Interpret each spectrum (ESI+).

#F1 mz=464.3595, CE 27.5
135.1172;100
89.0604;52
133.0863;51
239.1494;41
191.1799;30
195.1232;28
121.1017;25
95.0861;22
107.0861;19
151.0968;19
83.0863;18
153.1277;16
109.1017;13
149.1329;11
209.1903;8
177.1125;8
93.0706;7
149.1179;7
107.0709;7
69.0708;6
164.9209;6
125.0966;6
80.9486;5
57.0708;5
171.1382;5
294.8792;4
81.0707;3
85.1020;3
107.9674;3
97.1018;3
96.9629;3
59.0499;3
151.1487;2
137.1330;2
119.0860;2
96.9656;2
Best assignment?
Tentative composition C24H50NO7+. This spectrum alone may not be enough to confirm it. Observed at 2.1 min.
Assigned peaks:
57.0708: C4H9+
69.0708: C5H9+
83.0863: C6H11+
93.0706: C7H9+
95.0861: C7H11+
107.0709: C4H11O3+
107.0861: C8H11+
109.1017: C8H13+
125.0966: C8H13O+
151.0968: C6H15O4+
153.1277: C10H17O+
171.1382: C10H19O2+
191.1799: C14H23+
195.1232: C8H19O5+
209.1903: C14H25O+
239.1494: C10H23O6+
Ranked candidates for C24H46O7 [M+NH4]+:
Tetraethylene glycol di(2-ethylhexanoate), CCCCC(CC)C(=O)OCCOCCOCCOCCOC(=O)C(CC)CCCC 48%
2-[2-[2-(2-octanoyloxyethoxy)ethoxy]ethoxy]ethyl octanoate, CCCCCCCC(=O)OCCOCCOCCOCCOC(=O)CCCCCCC 3%
not listed 49%

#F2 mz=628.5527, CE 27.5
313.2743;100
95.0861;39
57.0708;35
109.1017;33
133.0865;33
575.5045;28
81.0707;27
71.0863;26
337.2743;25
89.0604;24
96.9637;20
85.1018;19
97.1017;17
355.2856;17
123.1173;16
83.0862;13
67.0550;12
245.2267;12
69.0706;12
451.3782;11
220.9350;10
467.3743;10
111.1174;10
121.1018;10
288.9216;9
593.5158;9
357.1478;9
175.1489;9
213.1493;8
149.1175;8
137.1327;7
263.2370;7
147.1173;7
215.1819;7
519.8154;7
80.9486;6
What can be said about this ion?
Tentative composition C37H74NO6+. Observed at 2.1 min.
Assigned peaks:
57.0708: C4H9+
67.0550: C5H7+
69.0706: C5H9+
71.0863: C5H11+
81.0707: C6H9+
83.0862: C6H11+
85.1018: C6H13+
95.0861: C7H11+
97.1017: C7H13+
109.1017: C8H13+
111.1174: C8H15+
137.1327: C10H17+
147.1173: C11H15+
175.1489: C13H19+
213.1493: C12H21O3+
245.2267: C18H29+
313.2743: C19H37O3+
337.2743: C21H37O3+
355.2856: C21H39O4+
575.5045: C37H67O4+ loss of 2 H2O + NH3
593.5158: C37H69O5+ loss of H2O + NH3

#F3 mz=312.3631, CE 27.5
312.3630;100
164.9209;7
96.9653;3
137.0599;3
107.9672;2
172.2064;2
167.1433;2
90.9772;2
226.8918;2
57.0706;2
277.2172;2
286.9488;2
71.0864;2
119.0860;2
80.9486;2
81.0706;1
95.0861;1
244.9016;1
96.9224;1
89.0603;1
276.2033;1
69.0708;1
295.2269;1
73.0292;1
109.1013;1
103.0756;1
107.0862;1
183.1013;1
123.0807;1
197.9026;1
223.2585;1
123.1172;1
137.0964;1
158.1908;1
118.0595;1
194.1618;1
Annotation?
Tentative composition C21H46N+. This spectrum alone may not be enough to confirm it. Observed at 2.1 min.

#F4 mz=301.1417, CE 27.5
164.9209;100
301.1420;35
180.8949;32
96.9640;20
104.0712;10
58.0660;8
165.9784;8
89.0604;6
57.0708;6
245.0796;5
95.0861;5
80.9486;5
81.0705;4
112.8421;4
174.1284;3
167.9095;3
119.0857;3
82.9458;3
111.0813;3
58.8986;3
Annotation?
Tentative composition C16H22NaO4+. The spectrum may be mixed. Observed at 2.1 min.

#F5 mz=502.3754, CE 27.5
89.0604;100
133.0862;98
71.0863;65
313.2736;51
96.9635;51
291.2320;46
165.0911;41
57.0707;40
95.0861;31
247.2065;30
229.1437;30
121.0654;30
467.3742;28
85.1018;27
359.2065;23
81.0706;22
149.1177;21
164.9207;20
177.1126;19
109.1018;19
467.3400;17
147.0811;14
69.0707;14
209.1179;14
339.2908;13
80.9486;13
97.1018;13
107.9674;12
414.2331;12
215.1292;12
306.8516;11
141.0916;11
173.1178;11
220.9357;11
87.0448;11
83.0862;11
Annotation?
[M+NH4]+ of C27H48O7; a weak lead is CCCCCCCCCc1ccc(OCCOCCOCCOCCOCCOCCO)cc1 or something close to it. Class: Phenol ethers. Observed at 2.1 min.
Assigned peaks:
57.0707: C4H9+
69.0707: C5H9+
71.0863: C5H11+
81.0706: C6H9+
83.0862: C6H11+
85.1018: C6H13+
87.0448: C4H7O2+
95.0861: C7H11+
97.1018: C7H13+
109.1018: C8H13+
121.0654: C8H9O+
141.0916: C8H13O2+
147.0811: C10H11O+
165.0911: C10H13O2+
173.1178: C9H17O3+
209.1179: C12H17O3+
215.1292: C11H19O4+
229.1437: C12H21O4+
247.2065: C17H27O+
339.2908: C21H39O3+
467.3400: C27H47O6+ loss of H2O + NH3
Ranked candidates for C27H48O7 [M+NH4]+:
CCCCCCCCCc1ccc(OCCOCCOCCOCCOCCOCCO)cc1 40%
CCCCCCCCCc1ccccc1OCCOCCOCCOCCOCCOCCO 15%
not listed 45%

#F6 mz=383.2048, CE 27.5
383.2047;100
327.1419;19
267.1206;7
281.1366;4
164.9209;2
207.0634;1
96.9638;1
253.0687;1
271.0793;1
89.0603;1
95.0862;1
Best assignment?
[M+Na]+ of C18H32O7, probably Tributyl citrate, CCCCOC(=O)CC(O)(CC(=O)OCCCC)C(=O)OCCCC. Class: Carboxylic acids and derivatives. Observed at 2.1 min.
Assigned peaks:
207.0634: C9H12NaO4+
253.0687: C10H14NaO6+
267.1206: C12H20NaO5+
281.1366: C13H22NaO5+
327.1419: C14H24NaO7+ loss of C4H8
383.2047: precursor
Ranked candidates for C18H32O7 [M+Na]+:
Tributyl citrate, CCCCOC(=O)CC(O)(CC(=O)OCCCC)C(=O)OCCCC 88%
tris(2-methylpropyl) 2-hydroxypropane-1,2,3-tricarboxylate, CC(C)COC(=O)CC(O)(CC(=O)OCC(C)C)C(=O)OCC(C)C 6%
not listed 6%

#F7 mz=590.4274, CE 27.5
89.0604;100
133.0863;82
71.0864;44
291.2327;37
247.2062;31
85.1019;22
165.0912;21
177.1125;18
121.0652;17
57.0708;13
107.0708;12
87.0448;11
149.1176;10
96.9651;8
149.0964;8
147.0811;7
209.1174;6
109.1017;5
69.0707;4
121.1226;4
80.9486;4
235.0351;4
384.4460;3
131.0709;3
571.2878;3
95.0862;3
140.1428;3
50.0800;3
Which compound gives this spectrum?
[M+NH4]+ of C31H56O9; a weak lead is CCCCCCCCCc1ccc(OCCOCCOCCOCCOCCOCCOCCOCCO)cc1 or something close to it. Class: Phenol ethers. Observed at 2.1 min.
Assigned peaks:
57.0708: C4H9+
69.0707: C5H9+
71.0864: C5H11+
85.1019: C6H13+
87.0448: C4H7O2+
107.0708: C4H11O3+
109.1017: C8H13+
121.0652: C8H9O+
147.0811: C10H11O+
149.0964: C10H13O+
165.0912: C10H13O2+
209.1174: C12H17O3+
247.2062: C17H27O+
291.2327: C19H31O2+
Ranked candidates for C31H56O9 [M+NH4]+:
CCCCCCCCCc1ccc(OCCOCCOCCOCCOCCOCCOCCOCCO)cc1 42%
CCCCCCC(C)(C)c1ccc(OCCOCCOCCOCCOCCOCCOCCOCCO)cc1 7%
CCC(C)CCC(CC)c1ccc(OCCOCCOCCOCCOCCOCCOCCOCCO)cc1 3%
not listed 48%

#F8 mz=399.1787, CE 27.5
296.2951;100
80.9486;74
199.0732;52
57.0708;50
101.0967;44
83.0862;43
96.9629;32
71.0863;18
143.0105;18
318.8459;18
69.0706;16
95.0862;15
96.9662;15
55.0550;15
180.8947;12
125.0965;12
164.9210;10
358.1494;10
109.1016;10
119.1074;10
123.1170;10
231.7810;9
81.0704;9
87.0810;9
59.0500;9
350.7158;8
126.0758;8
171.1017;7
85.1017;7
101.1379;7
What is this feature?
Ion formula C18H32KO7+; adduct and structure open. Class: Carboxylic acids and derivatives. Another ion of the same compound would help confirm this. Observed at 2.1 min.
Assigned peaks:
55.0550: C4H7+
57.0708: C4H9+
59.0500: C3H7O+
69.0706: C5H9+
71.0863: C5H11+
81.0704: C6H9+
83.0862: C6H11+
85.1017: C6H13+
87.0810: C5H11O+
95.0862: C7H11+
101.0967: C6H13O+
109.1016: C8H13+
119.1074: C6H15O2+
125.0965: C8H13O+
143.0105: C4H8KO3+
171.1017: C9H15O3+
199.0732: C8H16KO3+

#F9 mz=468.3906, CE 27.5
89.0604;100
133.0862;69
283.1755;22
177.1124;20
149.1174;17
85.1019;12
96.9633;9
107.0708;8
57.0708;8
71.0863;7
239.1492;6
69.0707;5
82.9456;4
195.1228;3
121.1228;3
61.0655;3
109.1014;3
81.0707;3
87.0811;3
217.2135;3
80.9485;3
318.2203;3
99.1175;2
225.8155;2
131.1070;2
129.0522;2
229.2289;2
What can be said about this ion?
Ion C24H54NO7+, likely [M+NH4]+ of C24H50O7; structure open. Class: Organooxygen compounds. Observed at 2.1 min.
Assigned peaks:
57.0708: C4H9+
69.0707: C5H9+
71.0863: C5H11+
85.1019: C6H13+
107.0708: C4H11O3+
239.1492: C10H23O6+
283.1755: C12H27O7+
Ranked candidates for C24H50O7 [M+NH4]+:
Hexaethylene glycol monododecyl ether, CCCCCCCCCCCCOCCOCCOCCOCCOCCOCCO 38%
CCCCCCCCCCC(C)OCCOCCOCCOCCOCCOCCO (in silico) 5%
not listed 57%

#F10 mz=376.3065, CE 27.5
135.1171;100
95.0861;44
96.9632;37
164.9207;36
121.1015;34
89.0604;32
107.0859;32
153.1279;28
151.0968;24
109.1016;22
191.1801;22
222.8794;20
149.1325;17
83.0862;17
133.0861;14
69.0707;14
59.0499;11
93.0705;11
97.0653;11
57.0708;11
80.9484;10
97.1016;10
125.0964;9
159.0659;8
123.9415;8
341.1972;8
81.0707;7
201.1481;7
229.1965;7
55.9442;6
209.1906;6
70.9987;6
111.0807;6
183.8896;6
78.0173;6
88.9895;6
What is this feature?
Tentative composition C20H42NO5+. Observed at 2.1 min.
Assigned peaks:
57.0708: C4H9+
59.0499: C3H7O+
69.0707: C5H9+
81.0707: C6H9+
83.0862: C6H11+
93.0705: C7H9+
95.0861: C7H11+
97.0653: C6H9O+
97.1016: C7H13+
107.0859: C8H11+
109.1016: C8H13+
111.0807: C7H11O+
125.0964: C8H13O+
151.0968: C6H15O4+
153.1279: C10H17O+
159.0659: C7H11O4+
191.1801: C14H23+
229.1965: C17H25+

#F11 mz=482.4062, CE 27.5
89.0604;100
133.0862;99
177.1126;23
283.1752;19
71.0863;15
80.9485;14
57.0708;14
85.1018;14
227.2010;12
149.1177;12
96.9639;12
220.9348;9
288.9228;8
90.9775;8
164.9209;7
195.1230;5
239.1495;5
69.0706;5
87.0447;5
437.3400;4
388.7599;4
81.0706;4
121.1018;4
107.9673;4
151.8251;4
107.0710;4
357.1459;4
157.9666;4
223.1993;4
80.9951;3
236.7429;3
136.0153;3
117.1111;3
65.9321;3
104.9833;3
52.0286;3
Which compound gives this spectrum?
Ion C25H56NO7+, likely [M+NH4]+ of C25H52O7; structure open. Class: Organooxygen compounds. Observed at 2.1 min.
Assigned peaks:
57.0708: C4H9+
69.0706: C5H9+
71.0863: C5H11+
81.0706: C6H9+
85.1018: C6H13+
87.0447: C4H7O2+
195.1230: C8H19O5+
227.2010: C14H27O2+
239.1495: C10H23O6+
Ranked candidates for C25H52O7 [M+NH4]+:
CCCCCCCCCCCCCOCCOCCOCCOCCOCCOCCO 14%
CCCCCCCCCCCC(C)OCCOCCOCCOCCOCCOCCO (in silico) 8%
not listed 78%

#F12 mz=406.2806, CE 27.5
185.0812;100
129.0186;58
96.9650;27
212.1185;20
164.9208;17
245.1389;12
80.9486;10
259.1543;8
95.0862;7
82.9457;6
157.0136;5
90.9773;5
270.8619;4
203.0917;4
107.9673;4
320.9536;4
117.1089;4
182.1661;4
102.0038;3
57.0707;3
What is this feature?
[M+NH4]+ of C20H36O7; a weak lead is CCCCCCOC(=O)C(O)(CC(=O)OCCCC)CC(=O)OCCCC or something close to it. Class: Carboxylic acids and derivatives. Observed at 2.2 min.
Assigned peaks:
95.0862: C7H11+
129.0186: C5H5O4+
157.0136: C6H5O5+
185.0812: C9H13O4+
203.0917: C9H15O5+
245.1389: C12H21O5+
Ranked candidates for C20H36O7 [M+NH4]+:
CCCCCCOC(=O)C(O)(CC(=O)OCCCC)CC(=O)OCCCC 41%
CCCCCCOC(=O)CC(O)(CC(=O)OCCCC)C(=O)OCCCC (in silico) 7%
not listed 52%

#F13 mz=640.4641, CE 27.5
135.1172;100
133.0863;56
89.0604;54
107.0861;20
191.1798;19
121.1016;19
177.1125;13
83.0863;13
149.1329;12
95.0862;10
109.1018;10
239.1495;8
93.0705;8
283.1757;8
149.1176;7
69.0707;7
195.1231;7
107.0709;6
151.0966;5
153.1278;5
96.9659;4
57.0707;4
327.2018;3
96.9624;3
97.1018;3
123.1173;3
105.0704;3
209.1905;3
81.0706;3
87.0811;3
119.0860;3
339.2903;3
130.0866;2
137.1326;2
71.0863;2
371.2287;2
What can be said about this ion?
Tentative composition C32H66NO11+. This spectrum alone may not be enough to confirm it. Observed at 2.2 min.
Assigned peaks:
69.0707: C5H9+
83.0863: C6H11+
89.0604: C4H9O2+
93.0705: C7H9+
95.0862: C7H11+
107.0709: C4H11O3+
107.0861: C8H11+
109.1018: C8H13+
133.0863: C6H13O3+
151.0966: C6H15O4+
153.1278: C10H17O+
177.1125: C8H17O4+
191.1798: C14H23+
195.1231: C8H19O5+
239.1495: C10H23O6+
283.1757: C12H27O7+

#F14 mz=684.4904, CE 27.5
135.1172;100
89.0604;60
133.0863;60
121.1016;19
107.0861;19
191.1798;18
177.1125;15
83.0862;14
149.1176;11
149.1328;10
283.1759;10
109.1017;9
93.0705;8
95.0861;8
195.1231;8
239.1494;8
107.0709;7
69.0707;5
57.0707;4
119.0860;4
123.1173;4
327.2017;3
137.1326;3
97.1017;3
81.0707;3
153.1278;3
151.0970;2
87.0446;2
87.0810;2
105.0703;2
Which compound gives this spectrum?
Ion C34H70NO12+, likely [M+NH4]+ of C34H66O12; structure open. Observed at 2.2 min.
Assigned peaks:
57.0707: C4H9+
69.0707: C5H9+
83.0862: C6H11+
89.0604: C4H9O2+
93.0705: C7H9+
95.0861: C7H11+
107.0709: C4H11O3+
107.0861: C8H11+
109.1017: C8H13+
133.0863: C6H13O3+
177.1125: C8H17O4+
191.1798: C14H23+
195.1231: C8H19O5+
239.1494: C10H23O6+
283.1759: C12H27O7+
Ranked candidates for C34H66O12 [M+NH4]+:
CC(C)CC(C)(C#CC(C)(CC(C)C)OCCOCCOCCOCCOCCO)OCCOCCOCCOCCOCCO 35%
not listed 65%

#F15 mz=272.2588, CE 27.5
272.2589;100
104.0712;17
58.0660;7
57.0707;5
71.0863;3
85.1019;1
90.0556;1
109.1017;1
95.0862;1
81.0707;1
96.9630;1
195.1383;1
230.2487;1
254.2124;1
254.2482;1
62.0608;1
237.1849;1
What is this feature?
[M+H]+ of C16H33NO2; a weak lead is 2-(Dodecyldimethylammonio)acetate, CCCCCCCCCCCC[N+](C)(C)CC(=O)[O-] or something close to it. Class: Carboxylic acids and derivatives. Observed at 2.2 min.
Assigned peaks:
57.0707: C4H9+
58.0660: C3H8N+
71.0863: C5H11+
81.0707: C6H9+
85.1019: C6H13+
90.0556: C3H8NO2+
95.0862: C7H11+
104.0712: C4H10NO2+
109.1017: C8H13+
272.2589: precursor
Ranked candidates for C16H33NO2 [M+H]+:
2-(Dodecyldimethylammonio)acetate, CCCCCCCCCCCC[N+](C)(C)CC(=O)[O-] 69%
not listed 31%

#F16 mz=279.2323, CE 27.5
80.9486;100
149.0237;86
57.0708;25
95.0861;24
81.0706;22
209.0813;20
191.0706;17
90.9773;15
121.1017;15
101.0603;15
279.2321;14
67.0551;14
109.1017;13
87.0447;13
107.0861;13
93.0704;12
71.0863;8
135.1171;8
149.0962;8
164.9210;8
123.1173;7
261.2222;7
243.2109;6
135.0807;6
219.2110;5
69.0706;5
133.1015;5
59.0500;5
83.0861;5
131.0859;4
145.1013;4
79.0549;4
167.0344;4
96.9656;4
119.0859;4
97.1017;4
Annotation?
Ion formula C18H31O2+; adduct and structure open. This scan alone may not settle the call. Some main peaks are unassigned, so the spectrum may be mixed. The spectrum may be mixed. Observed at 2.2 min.

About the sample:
Sample origin: Homo sapiens
Instrument: Thermo Q Exactive Orbitrap
Clinical group: healthy
Extract: hexane phase (neutral lipids)
Material: adipose tissue
Run details: sample source: Gluteal WAT; chromatography: Reversed phase; Thermo Accucore C18 (150 x 2.1mm,2.6um); extraction phase: HEX
Data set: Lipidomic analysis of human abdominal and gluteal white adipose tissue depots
